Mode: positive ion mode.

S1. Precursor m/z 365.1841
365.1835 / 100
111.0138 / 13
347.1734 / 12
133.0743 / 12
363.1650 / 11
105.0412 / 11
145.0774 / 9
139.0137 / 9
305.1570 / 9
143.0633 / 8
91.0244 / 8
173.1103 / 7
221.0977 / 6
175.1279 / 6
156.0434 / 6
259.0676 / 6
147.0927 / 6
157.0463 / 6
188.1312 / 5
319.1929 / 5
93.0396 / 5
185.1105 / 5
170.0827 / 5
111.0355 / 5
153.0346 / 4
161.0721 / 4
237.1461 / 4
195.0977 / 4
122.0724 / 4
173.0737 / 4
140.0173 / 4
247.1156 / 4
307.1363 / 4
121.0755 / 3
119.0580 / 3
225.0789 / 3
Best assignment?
Losses from the precursor: H2O to 347.1734. Small ions: 139.0137 C5H3N2O3+, 121.0755 C7H9N2+. Elutes at 203 s.

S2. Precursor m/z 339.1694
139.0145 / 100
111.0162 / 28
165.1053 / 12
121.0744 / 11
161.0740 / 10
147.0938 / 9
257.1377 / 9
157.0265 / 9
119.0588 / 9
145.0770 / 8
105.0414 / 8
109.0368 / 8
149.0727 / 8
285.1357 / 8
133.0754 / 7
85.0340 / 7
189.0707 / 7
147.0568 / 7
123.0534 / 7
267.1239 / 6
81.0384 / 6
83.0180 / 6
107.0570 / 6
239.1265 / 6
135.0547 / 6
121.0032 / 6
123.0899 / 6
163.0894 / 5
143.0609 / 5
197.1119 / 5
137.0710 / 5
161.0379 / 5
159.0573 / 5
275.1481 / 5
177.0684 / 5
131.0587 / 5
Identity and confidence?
Small ions: 137.0710 C7H9N2O+, 133.0754 C8H9N2+. Elutes at 214 s.

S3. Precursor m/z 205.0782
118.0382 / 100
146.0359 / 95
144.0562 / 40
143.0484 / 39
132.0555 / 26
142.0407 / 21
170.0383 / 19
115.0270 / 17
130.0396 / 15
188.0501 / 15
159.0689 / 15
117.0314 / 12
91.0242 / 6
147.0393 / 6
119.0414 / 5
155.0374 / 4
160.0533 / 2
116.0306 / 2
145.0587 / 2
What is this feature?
Losses from the precursor: NH3 to 188.0501. Elutes at 56 s.

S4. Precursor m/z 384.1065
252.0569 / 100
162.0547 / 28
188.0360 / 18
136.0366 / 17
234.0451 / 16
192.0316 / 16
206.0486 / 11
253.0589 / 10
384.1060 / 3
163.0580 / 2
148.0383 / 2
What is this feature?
Formula candidates: C16H22N3O4S2+ (score 0.13, explains 98%). Elutes at 43 s.

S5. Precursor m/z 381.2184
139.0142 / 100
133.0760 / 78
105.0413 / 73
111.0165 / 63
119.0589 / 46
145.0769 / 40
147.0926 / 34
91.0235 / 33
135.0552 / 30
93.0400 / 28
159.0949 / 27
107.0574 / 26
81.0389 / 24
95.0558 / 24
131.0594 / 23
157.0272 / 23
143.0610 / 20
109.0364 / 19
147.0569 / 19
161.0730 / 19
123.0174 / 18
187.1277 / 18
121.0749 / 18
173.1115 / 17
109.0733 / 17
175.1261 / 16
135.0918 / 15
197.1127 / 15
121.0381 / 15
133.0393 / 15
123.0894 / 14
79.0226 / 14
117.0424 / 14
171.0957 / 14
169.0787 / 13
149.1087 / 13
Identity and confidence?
Small ions: 135.0918 C8H11N2+, 133.0760 C8H9N2+. Elutes at 214 s.

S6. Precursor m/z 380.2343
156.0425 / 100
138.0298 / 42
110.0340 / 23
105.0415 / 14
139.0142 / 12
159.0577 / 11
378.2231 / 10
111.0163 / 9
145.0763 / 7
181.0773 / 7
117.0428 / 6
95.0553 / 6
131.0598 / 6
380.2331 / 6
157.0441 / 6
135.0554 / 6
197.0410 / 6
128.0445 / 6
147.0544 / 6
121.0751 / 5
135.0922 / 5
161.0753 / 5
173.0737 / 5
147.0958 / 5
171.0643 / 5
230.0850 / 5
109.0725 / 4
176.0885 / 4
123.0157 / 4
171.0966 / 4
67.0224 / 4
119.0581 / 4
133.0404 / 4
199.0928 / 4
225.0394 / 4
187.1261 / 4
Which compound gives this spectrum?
Small ions: 145.0763 C9H9N2+, 138.0298 C5H4N3O2+, 131.0598 C8H7N2+, 110.0340 C4H4N3O+. Elutes at 204 s.

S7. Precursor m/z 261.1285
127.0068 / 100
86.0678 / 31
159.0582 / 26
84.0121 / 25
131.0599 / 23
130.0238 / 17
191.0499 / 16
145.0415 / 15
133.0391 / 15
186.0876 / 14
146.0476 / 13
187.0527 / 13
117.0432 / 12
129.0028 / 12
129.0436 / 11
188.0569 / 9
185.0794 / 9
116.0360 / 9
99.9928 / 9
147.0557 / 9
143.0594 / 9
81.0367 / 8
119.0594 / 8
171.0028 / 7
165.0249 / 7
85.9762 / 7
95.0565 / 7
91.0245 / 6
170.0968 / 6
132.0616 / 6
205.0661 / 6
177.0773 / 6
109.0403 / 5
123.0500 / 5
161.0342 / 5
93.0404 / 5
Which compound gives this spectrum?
Not annotated. Elutes at 65 s.

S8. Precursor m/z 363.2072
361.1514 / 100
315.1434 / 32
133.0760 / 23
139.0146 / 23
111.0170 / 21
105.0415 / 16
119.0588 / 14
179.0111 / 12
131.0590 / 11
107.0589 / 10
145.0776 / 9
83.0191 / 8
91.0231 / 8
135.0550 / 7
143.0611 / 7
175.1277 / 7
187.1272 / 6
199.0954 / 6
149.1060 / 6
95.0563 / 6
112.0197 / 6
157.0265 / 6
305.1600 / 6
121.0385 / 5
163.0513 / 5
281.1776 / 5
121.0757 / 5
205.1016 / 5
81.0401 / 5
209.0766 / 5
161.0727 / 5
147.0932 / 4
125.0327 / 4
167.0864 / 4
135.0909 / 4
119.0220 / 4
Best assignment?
Small ions: 133.0760 C8H9N2+, 121.0757 C7H9N2+. Elutes at 214 s.

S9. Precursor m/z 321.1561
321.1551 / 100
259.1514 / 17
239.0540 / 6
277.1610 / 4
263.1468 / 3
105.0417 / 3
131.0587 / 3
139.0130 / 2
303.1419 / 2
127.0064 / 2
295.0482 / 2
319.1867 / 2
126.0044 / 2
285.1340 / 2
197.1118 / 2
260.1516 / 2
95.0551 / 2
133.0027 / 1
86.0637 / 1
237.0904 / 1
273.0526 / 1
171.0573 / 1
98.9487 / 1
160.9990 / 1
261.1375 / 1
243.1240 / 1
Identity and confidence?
Losses from the precursor: 2 H2O to 285.1340. Small ions: 139.0130 C5H3N2O3+. Elutes at 190 s.

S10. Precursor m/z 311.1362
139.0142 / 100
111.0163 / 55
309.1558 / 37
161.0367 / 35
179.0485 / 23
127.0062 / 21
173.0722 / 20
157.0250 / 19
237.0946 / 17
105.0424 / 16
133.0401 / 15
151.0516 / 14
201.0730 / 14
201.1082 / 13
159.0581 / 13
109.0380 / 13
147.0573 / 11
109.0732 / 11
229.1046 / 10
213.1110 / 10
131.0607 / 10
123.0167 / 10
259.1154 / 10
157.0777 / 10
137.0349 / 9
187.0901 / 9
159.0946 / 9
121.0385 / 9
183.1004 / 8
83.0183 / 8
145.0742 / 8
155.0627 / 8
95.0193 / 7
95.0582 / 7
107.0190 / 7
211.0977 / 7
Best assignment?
Small ions: 131.0607 C8H7N2+. Elutes at 197 s.

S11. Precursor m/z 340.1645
156.0420 / 100 [C8H7NNaO+]
138.0301 / 52 [C5H4N3O2+]
110.0320 / 30
149.0728 / 29
147.0933 / 16
147.0568 / 15
171.0963 / 14
119.0589 / 14 [C5H8N2Na+]
165.1050 / 13
139.0146 / 13
189.1077 / 12
93.0402 / 12
131.0605 / 11 [C8H7N2+]
105.0433 / 9 [C4H6N2Na+]
161.1105 / 9
137.0716 / 8 [C7H9N2O+]
109.0736 / 7 [C4H10N2Na+]
292.1803 / 7
143.0589 / 7 [C7H8N2Na+]
107.0575 / 7 [C4H8N2Na+]
121.0730 / 7 [C5H10N2Na+]
157.0488 / 6
95.0552 / 6
293.1838 / 6
145.0756 / 5 [C9H9N2+]
161.0714 / 5 [C9H9N2O+]
111.0531 / 5 [C3H8N2NaO+]
128.0449 / 4 [C4H6N3O2+]
82.0341 / 4
97.0369 / 4
338.1822 / 4
111.0151 / 4
207.1179 / 4
81.0394 / 3
190.1151 / 3
129.0422 / 3
Identity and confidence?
Tentative composition C17H23N3NaO3+. Estimated probability 0.60. Elutes at 203 s.

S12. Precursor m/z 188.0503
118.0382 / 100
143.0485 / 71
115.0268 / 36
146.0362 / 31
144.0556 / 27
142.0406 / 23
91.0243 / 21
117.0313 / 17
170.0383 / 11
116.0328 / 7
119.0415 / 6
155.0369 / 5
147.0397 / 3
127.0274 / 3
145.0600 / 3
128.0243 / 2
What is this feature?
Losses from the precursor: H2O to 170.0383. Elutes at 55 s.

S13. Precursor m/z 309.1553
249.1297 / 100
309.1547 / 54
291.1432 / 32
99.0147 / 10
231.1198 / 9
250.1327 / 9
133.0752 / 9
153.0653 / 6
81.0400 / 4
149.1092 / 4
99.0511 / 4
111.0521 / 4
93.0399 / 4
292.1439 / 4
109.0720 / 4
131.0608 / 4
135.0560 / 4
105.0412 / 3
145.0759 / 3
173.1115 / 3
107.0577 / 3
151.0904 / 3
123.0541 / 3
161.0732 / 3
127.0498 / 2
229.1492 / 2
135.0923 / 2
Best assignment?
Losses from the precursor: H2O to 291.1432. Small ions: 133.0752 C8H9N2+. Elutes at 202 s.

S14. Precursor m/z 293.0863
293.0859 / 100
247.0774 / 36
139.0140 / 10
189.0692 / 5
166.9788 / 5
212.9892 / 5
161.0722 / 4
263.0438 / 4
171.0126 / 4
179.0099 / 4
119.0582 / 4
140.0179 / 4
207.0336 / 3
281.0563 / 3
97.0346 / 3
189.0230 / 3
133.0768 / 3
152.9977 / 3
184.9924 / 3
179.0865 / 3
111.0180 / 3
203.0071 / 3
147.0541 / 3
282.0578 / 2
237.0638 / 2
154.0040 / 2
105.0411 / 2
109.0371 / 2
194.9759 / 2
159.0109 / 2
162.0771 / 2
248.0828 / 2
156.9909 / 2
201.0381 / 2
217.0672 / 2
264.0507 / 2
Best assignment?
Small ions: 139.0140 C5H3N2O3+, 111.0180 C4H3N2O2+. Elutes at 153 s.

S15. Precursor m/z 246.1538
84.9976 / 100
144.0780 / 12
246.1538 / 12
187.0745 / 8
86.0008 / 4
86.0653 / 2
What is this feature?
Formula candidates: C12H24NO2S+ (score 0.18, explains 46%). Elutes at 113 s.

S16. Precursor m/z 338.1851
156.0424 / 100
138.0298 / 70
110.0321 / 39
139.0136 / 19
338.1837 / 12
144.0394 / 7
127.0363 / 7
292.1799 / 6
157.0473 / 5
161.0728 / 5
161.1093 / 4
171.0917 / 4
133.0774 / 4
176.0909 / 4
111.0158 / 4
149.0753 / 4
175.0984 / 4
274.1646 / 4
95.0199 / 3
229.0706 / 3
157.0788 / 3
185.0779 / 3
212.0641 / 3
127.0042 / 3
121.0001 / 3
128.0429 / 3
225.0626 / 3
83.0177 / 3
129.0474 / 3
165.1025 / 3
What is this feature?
Formula candidates: C18H25N3NaO2+ (score 0.11, explains 63%). Small ions: 138.0298 C5H4N3O2+. Elutes at 205 s.

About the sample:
Source given for the study: Several mushrooms species
Acquired on: impact HD
Material: mushroom fruiting body tissue
Setting: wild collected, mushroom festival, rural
Extract: methanol
Data set: Mount Pisgah Mushrooms 2019 Samples
